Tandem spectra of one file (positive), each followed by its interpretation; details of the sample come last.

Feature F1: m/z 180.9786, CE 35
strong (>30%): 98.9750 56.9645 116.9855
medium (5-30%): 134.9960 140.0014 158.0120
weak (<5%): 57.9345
Reads as calcium adduct ion (CaC4H3N3O3+). (p = 0.65) The spectrum may be mixed. Elutes at 11.8 min.

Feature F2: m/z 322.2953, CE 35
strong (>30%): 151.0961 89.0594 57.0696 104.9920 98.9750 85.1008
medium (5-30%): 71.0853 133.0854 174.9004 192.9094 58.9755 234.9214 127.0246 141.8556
Tentatively 2-[2-(2-undecoxyethoxy)ethoxy]ethanol, CCCCCCCCCCCOCCOCCOCCO or a related isomer (C17H36O4, [M+NH4]+). Class: Organooxygen compounds. (p = 0.60). Elutes at 11.8 min.
Peak assignments: 57.0696: C4H9+; 71.0853: C5H11+; 85.1008: C6H13+; 151.0961: C6H15O4+
Ranked candidates for C17H36O4 [M+NH4]+: 2-[2-(2-undecoxyethoxy)ethoxy]ethanol, CCCCCCCCCCCOCCOCCOCCO (60%); 2-[2-[2-(9-methyldecoxy)ethoxy]ethoxy]ethanol, CC(C)CCCCCCCCOCCOCCOCCO (5%); not listed (35%)

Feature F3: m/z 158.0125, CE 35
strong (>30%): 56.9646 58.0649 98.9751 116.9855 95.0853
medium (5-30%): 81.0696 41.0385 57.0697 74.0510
Likely inorganic or metal-containing ion. (p = 0.80). Elutes at 11.8 min.

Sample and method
Source: Homo sapiens
Instrument: Thermo Orbitrap Fusion Lumos Tribrid
Study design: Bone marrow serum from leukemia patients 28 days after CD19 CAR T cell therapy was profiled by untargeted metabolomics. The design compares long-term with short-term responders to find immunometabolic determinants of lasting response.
Material: bone marrow serum
Method: HILIC positive
Clinical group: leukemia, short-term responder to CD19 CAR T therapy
Time: day 28 after CAR T infusion
Treatment: CD19 CAR T cell therapy
Dataset: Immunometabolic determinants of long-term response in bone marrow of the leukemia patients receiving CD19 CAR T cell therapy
